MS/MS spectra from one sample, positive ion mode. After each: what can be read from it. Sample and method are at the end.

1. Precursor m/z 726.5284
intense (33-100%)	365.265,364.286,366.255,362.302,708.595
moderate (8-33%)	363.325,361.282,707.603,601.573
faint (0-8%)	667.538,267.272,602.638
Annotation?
Tentative composition C41H75NO7P+. What was isolated is the M+2 isotope of that ion. Observed at 3323 s.

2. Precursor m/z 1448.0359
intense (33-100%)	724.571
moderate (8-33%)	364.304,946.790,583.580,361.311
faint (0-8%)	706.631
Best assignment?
Tentative composition C82H149N2O14P2+. This ion alone may not settle the call. Some main peaks are unassigned, so the spectrum may be mixed. Observed at 3327 s.

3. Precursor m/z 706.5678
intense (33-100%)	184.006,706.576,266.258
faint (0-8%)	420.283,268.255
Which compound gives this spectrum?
Tentative composition C39H81NO7P+. This scan alone may not settle the call. Observed at 3328 s.

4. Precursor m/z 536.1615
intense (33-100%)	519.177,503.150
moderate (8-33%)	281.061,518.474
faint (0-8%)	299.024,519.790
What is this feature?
Reads as siloxane background ion. This scan alone may not settle the call. Observed at 3333 s.

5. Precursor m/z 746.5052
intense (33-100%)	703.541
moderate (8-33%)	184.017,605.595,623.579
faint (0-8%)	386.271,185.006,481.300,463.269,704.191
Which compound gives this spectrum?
Tentative composition C41H74NNaO7P+. This scan alone may not settle the call. Observed at 3334 s.

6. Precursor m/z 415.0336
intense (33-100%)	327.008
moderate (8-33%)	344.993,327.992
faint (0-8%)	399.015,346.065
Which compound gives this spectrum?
Reads as inorganic or metal-containing ion. This scan alone may not settle the call. Observed at 3338 s.

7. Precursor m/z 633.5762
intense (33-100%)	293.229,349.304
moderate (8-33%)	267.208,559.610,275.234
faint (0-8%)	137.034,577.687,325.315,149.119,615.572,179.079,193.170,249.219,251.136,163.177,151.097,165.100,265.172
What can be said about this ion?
Tentative composition C41H77O4+. This scan alone may not settle the call. Observed at 3339 s.

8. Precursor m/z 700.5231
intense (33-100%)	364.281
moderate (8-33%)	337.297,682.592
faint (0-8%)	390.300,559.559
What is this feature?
The ion is C39H75NO7P+. This scan alone may not settle the call. Observed at 3341 s.

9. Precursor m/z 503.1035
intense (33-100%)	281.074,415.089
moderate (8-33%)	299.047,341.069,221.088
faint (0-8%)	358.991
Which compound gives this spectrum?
Reads as siloxane background ion. This scan alone may not settle the call. Observed at 3342 s.

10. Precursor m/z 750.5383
intense (33-100%)	364.282 [C22H38NO3+],390.291,387.321
moderate (8-33%)	732.594,361.322
faint (0-8%)	609.574,266.301,510.311
What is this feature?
Tentative composition C43H77NO7P+. Class: Glycerophospholipids. This scan alone may not settle the call. Observed at 3344 s.

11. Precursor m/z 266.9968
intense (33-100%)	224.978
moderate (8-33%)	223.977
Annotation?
Reads as inorganic or metal-containing ion. This scan alone may not settle the call. Observed at 3349 s.

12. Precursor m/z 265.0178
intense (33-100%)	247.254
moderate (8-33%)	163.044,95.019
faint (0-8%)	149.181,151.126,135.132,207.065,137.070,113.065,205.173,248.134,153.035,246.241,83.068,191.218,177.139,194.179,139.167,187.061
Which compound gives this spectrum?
Reads as inorganic or metal-containing ion. This scan alone may not settle the call. Observed at 3350 s.

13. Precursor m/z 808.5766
intense (33-100%)	146.982 [C2H5NaO4P+],625.516,603.534 [C39H71O4+]
moderate (8-33%)	749.507 [C41H75NaO8P+ (loss of C3H9N)],626.518,184.073,604.537,467.252 [C23H41NaO6P+]
faint (0-8%)	265.252 [C18H33O+],808.581 [C44H84NNaO8P+ (precursor)],750.512,504.344
Annotation?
The ion is C44H84NNaO8P+. Class: Glycerophospholipids. Observed at 3351 s.

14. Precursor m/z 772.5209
intense (33-100%)	184.073
moderate (8-33%)	120.966,185.077,164.008 [C2H8NNaO4P+]
faint (0-8%)	124.999,186.077,631.505,279.268,95.085,176.992,489.236,463.221
Annotation?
Tentative composition C43H76NNaO7P+. Class: Glycerophospholipids. This scan alone may not settle the call. Observed at 3357 s.

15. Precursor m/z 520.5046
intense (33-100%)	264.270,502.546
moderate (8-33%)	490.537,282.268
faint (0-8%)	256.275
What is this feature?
Tentative composition C34H66NO2+. This scan alone may not settle the call. Observed at 3359 s.

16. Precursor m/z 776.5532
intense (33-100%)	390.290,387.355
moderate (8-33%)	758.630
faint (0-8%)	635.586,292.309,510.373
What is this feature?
The ion is C45H79NO7P+. Class: Glycerophospholipids. This scan alone may not settle the call. Observed at 3360 s.

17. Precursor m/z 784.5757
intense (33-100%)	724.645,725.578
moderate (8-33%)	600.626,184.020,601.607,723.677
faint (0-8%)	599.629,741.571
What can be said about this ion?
Tentative composition C44H83NO8P+. This scan alone may not settle the call. Observed at 3365 s.

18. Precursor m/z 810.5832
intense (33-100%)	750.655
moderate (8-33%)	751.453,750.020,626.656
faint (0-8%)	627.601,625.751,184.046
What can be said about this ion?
Tentative composition C44H84NNaO8P+. What was isolated is the M+2 isotope of that ion. Observed at 3366 s.

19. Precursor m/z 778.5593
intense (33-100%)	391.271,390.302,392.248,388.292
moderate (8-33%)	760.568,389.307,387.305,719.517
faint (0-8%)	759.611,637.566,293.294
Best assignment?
Tentative composition C45H79NO7P+. What was isolated is the M+2 isotope of that ion. Observed at 3370 s.

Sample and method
Organism or sample type: Homo sapiens
MS platform: LTQ Orbitrap Velos
This injection: method: lipidomics, positive mode; treatment: mock infection; time: 24 hours; material: Calu-3 2B4 cells
Dataset: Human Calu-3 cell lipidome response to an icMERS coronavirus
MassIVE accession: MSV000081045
